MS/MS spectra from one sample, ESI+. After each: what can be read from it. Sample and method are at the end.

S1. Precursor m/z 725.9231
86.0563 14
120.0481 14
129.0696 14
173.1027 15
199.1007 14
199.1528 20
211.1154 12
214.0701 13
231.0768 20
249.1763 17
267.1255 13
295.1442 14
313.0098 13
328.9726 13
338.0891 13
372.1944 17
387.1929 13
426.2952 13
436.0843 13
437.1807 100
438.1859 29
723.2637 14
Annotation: Small ions: 173.1027 C6H13N4O2+, 129.0696 C10H9+. No confident formula. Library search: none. Retention time: 288 s.

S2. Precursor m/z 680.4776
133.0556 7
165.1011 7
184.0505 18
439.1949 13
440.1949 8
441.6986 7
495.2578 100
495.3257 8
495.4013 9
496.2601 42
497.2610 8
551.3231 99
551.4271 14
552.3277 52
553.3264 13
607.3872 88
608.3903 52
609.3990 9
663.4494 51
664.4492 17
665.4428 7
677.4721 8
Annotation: Precursor loses NH3 to 663.4494. Best ion formula, uncertain: C42H67NO4P+. Retention time: 405 s.

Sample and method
Source: Homo sapiens
Mass spectrometer: maXis
Sample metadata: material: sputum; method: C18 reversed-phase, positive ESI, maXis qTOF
Data set: Cross Sectional CF Sputum Samples
